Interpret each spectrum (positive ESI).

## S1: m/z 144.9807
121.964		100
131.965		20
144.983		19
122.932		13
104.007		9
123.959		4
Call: Tentative composition C2H7ClO3P+. This scan alone may not settle the call. Some main peaks are unassigned, so the spectrum may be mixed. Observed at 9.8 min.

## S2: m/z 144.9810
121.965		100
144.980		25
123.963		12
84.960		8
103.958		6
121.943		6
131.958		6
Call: Reads as inorganic or metal-containing ion. Observed at 9.9 min.

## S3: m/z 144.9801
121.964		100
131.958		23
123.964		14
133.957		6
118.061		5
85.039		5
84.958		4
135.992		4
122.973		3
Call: Reads as inorganic or metal-containing ion. Observed at 9.9 min.

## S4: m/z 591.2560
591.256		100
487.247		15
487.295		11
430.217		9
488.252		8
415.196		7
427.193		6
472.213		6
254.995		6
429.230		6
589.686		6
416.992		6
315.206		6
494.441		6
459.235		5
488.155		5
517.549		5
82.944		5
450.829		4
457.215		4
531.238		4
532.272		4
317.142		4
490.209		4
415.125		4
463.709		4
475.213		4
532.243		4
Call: Tentative composition C32H40NaO9+. Observed at 9.9 min.

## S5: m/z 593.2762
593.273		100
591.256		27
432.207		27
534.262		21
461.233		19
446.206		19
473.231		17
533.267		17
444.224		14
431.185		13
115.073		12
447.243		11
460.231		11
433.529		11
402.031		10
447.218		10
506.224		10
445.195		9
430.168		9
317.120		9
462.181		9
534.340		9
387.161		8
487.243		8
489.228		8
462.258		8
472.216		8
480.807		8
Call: Tentative composition C35H37N4O5+. This scan alone may not settle the call. Observed at 9.9 min.
Peaks:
  432.207: C29H26N3O+ loss of C6H11NO4
  444.224: C27H30N3O3+ loss of C8H7NO2
  446.206: C26H28N3O4+ loss of C9H9NO
  447.218: C29H27N4O+ loss of C6H10O4
  447.243: C31H31N2O+ loss of C4H6N2O4
  461.233: C30H29N4O+ loss of C5H8O4
  487.243: C31H35O5+ loss of C4H2N4
  489.228: C31H29N4O2+ loss of C4H8O3
  593.273: C35H37N4O5+ precursor

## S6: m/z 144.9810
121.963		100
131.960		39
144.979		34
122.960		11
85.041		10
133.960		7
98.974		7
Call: Tentative composition C2H7ClO3P+. This scan alone may not settle the call. Some main peaks are unassigned, so the spectrum may be mixed. Observed at 9.9 min.

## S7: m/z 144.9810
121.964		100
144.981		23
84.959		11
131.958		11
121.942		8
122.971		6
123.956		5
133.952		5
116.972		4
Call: Reads as inorganic or metal-containing ion. Observed at 10.0 min.

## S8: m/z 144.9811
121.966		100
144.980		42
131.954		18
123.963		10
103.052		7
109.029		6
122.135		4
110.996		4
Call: Tentative composition C2H7ClO3P+. This scan alone may not settle the call. Some main peaks are unassigned, so the spectrum may be mixed. Observed at 10.0 min.

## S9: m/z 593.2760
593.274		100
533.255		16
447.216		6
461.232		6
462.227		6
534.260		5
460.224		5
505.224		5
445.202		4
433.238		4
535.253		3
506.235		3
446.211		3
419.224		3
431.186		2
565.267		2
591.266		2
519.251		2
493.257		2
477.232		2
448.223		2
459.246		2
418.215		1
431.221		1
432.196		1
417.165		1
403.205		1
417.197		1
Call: Tentative composition C35H37N4O5+. Observed at 10.0 min.
Peaks:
  403.205: C30H27O+ loss of C5H10N4O4
  417.165: C33H21+ loss of C2H16N4O5
  417.197: C29H25N2O+ loss of C6H12N2O4
  431.221: C29H27N4+ loss of C6H10O5
  432.196: C30H26NO2+ loss of C5H11N3O3
  446.211: C31H28NO2+ loss of C4H9N3O3
  447.216: C29H27N4O+ loss of C6H10O4
  461.232: C30H29N4O+ loss of C5H8O4
  462.227: C28H32NO5+ loss of C7H5N3
  493.257: C31H33N4O2+ loss of C4H4O3
  505.224: C31H29N4O3+ loss of C4H8O2
  506.235: C33H32NO4+ loss of C2H5N3O
  533.255: C33H33N4O3+ loss of C2H4O2
  593.274: C35H37N4O5+ precursor

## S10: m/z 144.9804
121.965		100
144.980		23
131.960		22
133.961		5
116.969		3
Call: Tentative composition C2H7ClO3P+. This scan alone may not settle the call. Some main peaks are unassigned, so the spectrum may be mixed. Observed at 10.0 min.

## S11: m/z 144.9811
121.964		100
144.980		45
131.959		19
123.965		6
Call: Reads as inorganic or metal-containing ion. Observed at 10.0 min.

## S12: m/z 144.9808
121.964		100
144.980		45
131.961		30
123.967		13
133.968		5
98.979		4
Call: Reads as inorganic or metal-containing ion. Observed at 10.0 min.

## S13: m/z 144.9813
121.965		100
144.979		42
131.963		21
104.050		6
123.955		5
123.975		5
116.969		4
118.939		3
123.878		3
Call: Tentative composition C2H7ClO3P+. This scan alone may not settle the call. Some main peaks are unassigned, so the spectrum may be mixed. Observed at 10.0 min.

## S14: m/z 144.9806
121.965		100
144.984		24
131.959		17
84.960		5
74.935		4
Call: Tentative composition C2H7ClO3P+. This scan alone may not settle the call. Some main peaks are unassigned, so the spectrum may be mixed. Observed at 10.0 min.

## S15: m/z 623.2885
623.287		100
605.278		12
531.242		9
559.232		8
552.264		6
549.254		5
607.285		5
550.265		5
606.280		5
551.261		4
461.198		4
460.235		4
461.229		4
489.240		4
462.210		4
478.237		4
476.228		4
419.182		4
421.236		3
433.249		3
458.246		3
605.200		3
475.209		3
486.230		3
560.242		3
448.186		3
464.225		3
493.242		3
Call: Tentative composition C36H39N4O6+. This scan alone may not settle the call. Observed at 10.1 min.
Peaks:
  458.246: C33H32NO+ loss of C3H7N3O5
  460.235: C31H30N3O+ loss of C5H9NO5
  478.237: C32H32NO3+ loss of C4H7N3O3
  493.242: C27H33N4O5+ loss of C9H6O
  550.265: C34H36N3O4+ loss of C2H3NO2
  551.261: C33H35N4O4+ loss of C3H4O2
  559.232: C34H31N4O4+ loss of C2H8O2
  605.278: C36H37N4O5+ loss of H2O
  623.287: C36H39N4O6+ precursor

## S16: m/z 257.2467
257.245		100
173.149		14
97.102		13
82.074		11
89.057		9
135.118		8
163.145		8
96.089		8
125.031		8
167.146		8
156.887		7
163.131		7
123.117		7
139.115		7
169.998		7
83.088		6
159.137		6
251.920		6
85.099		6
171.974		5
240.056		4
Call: Tentative composition C16H33O2+. Observed at 10.1 min.

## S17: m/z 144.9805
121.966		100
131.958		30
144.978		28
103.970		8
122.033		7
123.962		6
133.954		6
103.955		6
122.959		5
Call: Tentative composition C2H7ClO3P+. This scan alone may not settle the call. Some main peaks are unassigned, so the spectrum may be mixed. Observed at 10.1 min.

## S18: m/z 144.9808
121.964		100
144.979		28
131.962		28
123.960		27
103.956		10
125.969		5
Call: Reads as inorganic or metal-containing ion. Observed at 10.2 min.

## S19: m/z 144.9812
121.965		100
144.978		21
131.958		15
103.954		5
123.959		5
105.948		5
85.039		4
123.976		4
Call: Tentative composition C2H7ClO3P+. This scan alone may not settle the call. Some main peaks are unassigned, so the spectrum may be mixed. Observed at 10.2 min.

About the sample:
Organism: Citrus sinensis
Instrument: maXis 4G
Preparation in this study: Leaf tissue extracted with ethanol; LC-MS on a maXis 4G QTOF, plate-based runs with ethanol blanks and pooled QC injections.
Material: leaf
Extract: ethanol
Strain: Valencia orange
Project: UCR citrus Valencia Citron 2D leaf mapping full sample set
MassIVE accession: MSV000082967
